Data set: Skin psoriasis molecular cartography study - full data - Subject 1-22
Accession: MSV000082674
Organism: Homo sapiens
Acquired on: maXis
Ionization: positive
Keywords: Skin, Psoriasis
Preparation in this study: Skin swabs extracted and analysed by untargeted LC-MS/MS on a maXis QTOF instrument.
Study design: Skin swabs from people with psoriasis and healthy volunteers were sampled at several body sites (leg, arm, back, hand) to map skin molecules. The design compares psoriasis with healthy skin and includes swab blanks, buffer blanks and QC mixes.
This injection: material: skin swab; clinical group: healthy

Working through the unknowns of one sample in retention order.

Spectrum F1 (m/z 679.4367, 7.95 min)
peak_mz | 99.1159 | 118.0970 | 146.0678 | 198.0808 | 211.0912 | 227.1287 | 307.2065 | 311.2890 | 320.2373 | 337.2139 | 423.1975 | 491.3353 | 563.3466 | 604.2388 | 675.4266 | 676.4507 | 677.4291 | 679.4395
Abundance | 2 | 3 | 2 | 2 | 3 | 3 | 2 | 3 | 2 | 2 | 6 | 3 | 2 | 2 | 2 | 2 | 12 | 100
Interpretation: Ion formula C36H64NaO10+; adduct and structure open. This scan alone may not settle the call.

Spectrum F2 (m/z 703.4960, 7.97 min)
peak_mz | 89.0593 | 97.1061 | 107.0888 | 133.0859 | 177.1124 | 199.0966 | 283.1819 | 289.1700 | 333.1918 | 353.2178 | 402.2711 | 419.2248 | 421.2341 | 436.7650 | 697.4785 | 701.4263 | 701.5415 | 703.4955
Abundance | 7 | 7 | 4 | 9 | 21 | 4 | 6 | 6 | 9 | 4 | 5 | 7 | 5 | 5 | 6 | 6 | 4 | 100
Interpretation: [M+Na]+ of C36H72O11; a weak lead is CCCCCCCCCCCCCCCCCC(=O)OCCOCCOCCOCCOCCOCCOCCOCCOCCO or something close to it. This ion alone may not settle the call.
Annotated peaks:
- 89.0593 = C4H9O2+
- 133.0859 = C6H13O3+
- 177.1124 = C8H17O4+
- 199.0966 = C10H15O4+
- 333.1918 = C16H29O7+
- 353.2178 = C16H33O8+
- 419.2248 = C18H36NaO9+
- 703.4955 = precursor

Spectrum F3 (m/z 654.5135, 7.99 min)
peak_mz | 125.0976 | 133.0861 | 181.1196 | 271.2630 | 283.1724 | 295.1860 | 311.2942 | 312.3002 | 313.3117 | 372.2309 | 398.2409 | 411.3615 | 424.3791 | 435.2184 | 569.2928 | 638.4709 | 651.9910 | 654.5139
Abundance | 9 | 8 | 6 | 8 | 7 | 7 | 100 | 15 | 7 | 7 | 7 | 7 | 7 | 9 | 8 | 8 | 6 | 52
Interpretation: Ion C34H72NO10+, likely [M+NH4]+ of C34H68O10; structure open.
Annotated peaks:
- 271.2630 = C17H35O2+
- 311.2942 = C20H39O2+
- 313.3117 = C20H41O2+
- 398.2409 = C17H36NO9+
- 654.5139 = precursor
Chance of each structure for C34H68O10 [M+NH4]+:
- CCCCCCCCCCCCCCCCCC(=O)OCCOCCOCCOCCOCCOCCOCCOCCO (0.41)
- CC(C)CCCCCCCCCCCCCCC(=O)OCCOCCOCCOCCOCCOCCOCCOCCO (0.04)
- something else (0.55)

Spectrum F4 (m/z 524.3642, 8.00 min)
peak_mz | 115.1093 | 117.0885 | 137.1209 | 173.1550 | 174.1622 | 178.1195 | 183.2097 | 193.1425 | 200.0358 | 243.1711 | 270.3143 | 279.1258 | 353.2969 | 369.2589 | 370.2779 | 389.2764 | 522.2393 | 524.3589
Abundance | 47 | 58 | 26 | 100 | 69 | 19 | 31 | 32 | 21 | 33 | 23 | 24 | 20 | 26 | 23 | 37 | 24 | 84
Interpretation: Best ion formula, uncertain: C28H52NaO7+. The selected precursor is its M+1 isotope peak.

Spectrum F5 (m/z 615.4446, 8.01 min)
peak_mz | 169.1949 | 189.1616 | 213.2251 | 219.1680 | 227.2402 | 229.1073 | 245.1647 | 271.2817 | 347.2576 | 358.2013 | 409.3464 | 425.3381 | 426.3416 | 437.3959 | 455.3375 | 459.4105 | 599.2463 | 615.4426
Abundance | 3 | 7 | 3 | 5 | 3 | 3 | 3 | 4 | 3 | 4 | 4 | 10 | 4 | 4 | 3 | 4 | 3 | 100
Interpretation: Ion formula C32H64NaO9+; adduct and structure open. This ion alone may not settle the call.

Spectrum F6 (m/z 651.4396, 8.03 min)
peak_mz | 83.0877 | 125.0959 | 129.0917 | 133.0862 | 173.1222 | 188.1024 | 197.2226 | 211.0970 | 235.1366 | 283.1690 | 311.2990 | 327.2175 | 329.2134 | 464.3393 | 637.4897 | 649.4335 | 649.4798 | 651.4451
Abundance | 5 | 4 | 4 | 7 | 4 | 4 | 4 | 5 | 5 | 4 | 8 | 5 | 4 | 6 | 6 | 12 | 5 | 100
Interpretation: Best ion formula, uncertain: C35H64NaO9+. This ion alone may not settle the call.

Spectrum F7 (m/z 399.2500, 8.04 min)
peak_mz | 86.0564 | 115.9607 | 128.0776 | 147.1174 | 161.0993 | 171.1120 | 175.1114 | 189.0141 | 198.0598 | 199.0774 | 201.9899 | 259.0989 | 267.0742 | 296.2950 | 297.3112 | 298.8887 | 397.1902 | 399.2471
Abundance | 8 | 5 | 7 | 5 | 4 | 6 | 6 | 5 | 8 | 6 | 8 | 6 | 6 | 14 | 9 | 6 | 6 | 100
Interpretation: Best ion formula, uncertain: C23H36NaO4+. This scan alone may not settle the call.

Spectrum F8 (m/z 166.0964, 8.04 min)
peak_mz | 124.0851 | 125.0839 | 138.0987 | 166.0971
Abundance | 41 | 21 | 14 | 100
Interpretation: Best ion formula, uncertain: C8H12N3O+. This scan alone may not settle the call.

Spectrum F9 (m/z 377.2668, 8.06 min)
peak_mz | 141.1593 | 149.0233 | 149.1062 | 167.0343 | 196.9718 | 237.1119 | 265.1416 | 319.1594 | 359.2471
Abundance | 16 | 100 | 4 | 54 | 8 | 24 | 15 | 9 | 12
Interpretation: Best ion formula, uncertain: C23H37O4+. This scan alone may not settle the call.
Annotated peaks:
- 149.0233 = C8H5O3+
- 167.0343 = C8H7O4+
- 237.1119 = C13H17O4+
- 265.1416 = C15H21O4+
Chance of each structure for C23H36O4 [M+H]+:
- 2-O-decyl 1-O-pentyl benzene-1,2-dicarboxylate, CCCCCCCCCCOC(=O)c1ccccc1C(=O)OCCCCC (0.18)
- CCCCCOC(=O)c1ccccc1C(=O)OC(CC)CCC(CC)CC (0.03)
- 1-O-decyl 2-O-(3-methylbutyl) benzene-1,2-dicarboxylate, CCCCCCCCCCOC(=O)c1ccccc1C(=O)OCCC(C)C (0.03)
- 2-O-decan-2-yl 1-O-pentyl benzene-1,2-dicarboxylate, CCCCCCCCC(C)OC(=O)c1ccccc1C(=O)OCCCCC (0.03)
- something else (0.73)

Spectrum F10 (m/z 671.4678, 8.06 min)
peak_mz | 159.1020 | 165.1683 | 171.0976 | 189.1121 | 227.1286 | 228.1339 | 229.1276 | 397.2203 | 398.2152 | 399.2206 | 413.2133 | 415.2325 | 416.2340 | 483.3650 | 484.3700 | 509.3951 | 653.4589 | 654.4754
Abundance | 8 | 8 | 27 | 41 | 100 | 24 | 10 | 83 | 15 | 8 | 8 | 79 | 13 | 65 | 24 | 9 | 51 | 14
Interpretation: Best ion formula, uncertain: C37H67O10+.
Annotated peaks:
- 159.1020 = C8H15O3+
- 189.1121 = C9H17O4+
- 227.1286 = C12H19O4+
- 397.2203 = C21H33O7+
- 399.2206 = C17H35O10+
- 413.2133 = C21H33O8+
- 415.2325 = C21H35O8+
- 483.3650 = C28H51O6+
- 509.3951 = C34H53O3+
- 653.4589 = C37H65O9+

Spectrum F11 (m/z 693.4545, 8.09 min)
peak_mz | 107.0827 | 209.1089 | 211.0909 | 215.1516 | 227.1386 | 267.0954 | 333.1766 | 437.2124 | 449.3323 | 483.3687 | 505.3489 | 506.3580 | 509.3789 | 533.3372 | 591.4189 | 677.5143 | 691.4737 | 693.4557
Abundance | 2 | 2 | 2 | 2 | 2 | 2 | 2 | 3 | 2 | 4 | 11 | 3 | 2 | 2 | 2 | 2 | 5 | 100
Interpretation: Best ion formula, uncertain: C37H66NaO10+.
Annotated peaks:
- 437.2124 = C21H34NaO8+
- 509.3789 = C28H54NaO6+
- 591.4189 = C33H60NaO7+
- 693.4557 = precursor

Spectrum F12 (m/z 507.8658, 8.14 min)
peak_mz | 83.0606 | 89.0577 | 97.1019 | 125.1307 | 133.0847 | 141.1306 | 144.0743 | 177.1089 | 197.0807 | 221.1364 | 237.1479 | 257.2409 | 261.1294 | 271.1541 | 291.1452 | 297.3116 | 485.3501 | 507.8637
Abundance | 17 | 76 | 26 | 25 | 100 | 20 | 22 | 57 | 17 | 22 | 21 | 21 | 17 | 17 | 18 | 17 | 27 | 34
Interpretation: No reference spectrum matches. Formula: undetermined. By mass alone: 97.1019 C7H13+, 83.0606 C4H7N2+.

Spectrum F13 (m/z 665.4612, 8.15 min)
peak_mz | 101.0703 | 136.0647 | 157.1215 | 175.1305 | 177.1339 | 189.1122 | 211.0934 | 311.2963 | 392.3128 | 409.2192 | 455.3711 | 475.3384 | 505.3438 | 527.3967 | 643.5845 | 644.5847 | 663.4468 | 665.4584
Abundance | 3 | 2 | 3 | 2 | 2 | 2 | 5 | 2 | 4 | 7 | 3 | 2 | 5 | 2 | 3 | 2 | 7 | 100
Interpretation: Ion formula C36H66NaO9+; adduct and structure open. This ion alone may not settle the call.

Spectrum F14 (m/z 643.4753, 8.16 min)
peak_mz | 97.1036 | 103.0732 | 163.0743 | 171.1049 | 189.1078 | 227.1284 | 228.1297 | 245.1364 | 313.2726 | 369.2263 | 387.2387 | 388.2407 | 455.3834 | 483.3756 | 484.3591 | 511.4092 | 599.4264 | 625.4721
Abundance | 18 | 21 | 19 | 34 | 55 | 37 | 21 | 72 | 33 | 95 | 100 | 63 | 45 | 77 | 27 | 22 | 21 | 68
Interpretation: Ion formula C36H67O9+; adduct and structure open. This scan alone may not settle the call. Some main peaks are unassigned, so the spectrum may be mixed.

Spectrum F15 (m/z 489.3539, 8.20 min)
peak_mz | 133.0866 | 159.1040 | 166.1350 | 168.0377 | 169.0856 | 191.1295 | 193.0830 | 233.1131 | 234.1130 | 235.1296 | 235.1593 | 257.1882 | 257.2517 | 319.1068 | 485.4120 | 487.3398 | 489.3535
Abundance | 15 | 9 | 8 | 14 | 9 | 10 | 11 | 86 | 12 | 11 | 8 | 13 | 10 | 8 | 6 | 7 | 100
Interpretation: Best ion formula, uncertain: C30H49O5+. This scan alone may not settle the call.

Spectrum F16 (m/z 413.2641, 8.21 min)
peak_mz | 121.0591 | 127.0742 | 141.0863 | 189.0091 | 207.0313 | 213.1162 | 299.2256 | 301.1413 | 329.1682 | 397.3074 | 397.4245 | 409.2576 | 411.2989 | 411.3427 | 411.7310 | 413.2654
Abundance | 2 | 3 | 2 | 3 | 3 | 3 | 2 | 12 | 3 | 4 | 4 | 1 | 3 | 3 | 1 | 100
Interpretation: Best ion formula, uncertain: C24H38NaO4+.

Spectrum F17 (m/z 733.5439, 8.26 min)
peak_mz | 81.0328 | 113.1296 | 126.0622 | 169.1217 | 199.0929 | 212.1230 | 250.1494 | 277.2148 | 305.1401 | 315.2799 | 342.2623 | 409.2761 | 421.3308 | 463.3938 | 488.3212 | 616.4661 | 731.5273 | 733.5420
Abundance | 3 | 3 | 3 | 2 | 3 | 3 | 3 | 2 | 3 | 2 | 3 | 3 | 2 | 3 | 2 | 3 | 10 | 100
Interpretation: Best ion formula, uncertain: C38H78NaO11+. This ion alone may not settle the call.

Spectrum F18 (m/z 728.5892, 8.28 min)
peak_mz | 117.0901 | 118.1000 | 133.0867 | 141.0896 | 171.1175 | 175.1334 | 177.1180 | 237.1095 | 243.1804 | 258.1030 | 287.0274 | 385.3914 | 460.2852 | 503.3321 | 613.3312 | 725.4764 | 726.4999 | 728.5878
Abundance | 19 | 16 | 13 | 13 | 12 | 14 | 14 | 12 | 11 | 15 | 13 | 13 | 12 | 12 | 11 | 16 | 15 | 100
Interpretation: Best ion formula, uncertain: C38H82NO11+. This scan alone may not settle the call.

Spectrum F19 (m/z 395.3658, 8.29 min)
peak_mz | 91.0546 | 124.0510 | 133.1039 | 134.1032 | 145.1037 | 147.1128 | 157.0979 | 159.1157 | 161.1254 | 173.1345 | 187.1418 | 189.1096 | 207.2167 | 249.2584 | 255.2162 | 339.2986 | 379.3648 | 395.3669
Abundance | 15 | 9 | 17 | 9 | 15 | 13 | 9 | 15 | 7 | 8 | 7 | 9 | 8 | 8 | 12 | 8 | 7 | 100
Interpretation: Ion formula C29H47+; adduct and structure open. This scan alone may not settle the call.

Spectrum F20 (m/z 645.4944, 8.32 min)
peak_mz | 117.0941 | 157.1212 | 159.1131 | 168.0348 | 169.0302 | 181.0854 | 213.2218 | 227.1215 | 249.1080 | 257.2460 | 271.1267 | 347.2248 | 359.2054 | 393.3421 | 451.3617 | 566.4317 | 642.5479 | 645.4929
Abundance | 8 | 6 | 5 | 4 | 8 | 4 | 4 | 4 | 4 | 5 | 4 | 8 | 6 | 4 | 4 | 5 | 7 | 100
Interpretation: Best ion formula, uncertain: C34H70NaO9+. This ion alone may not settle the call.

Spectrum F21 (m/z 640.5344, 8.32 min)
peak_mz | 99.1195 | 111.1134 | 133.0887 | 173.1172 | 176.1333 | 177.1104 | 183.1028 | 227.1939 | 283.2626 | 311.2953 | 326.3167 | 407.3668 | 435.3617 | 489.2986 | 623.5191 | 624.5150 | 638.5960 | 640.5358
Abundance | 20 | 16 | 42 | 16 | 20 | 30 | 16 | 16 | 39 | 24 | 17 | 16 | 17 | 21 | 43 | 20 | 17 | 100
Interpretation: Best ion formula, uncertain: C34H74NO9+.

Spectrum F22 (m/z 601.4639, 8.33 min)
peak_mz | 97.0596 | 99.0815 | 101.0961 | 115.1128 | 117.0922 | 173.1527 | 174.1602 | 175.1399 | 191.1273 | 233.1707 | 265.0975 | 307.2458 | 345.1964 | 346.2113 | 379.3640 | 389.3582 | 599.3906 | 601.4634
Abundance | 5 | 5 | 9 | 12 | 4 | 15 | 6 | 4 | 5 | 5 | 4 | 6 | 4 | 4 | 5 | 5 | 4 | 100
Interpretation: Best ion formula, uncertain: C32H66NaO8+. This ion alone may not settle the call.

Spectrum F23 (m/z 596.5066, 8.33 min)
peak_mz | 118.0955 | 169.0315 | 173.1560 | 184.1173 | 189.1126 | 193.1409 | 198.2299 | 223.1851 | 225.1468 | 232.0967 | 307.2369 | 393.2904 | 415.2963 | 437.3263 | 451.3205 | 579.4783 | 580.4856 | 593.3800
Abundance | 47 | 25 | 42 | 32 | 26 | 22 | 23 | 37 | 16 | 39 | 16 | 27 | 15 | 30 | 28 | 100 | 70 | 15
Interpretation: Best ion formula, uncertain: C32H70NO8+. This scan alone may not settle the call.

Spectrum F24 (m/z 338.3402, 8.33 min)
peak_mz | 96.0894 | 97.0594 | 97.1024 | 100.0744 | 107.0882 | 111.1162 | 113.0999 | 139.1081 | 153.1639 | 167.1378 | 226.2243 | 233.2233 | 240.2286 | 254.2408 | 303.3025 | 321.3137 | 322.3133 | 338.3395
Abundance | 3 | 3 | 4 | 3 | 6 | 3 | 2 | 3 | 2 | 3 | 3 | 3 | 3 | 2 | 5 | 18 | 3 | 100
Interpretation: Likely the lipid FA 22:1 amide (C22H43NO, [M+H]+).

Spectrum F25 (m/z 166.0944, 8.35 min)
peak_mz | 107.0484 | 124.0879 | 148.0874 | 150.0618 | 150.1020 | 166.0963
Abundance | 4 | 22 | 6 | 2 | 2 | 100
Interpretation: Best ion formula, uncertain: C6H13N3NaO+. This scan alone may not settle the call.
Annotated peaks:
- 124.0879 = C6H10N3+
- 166.0963 = precursor
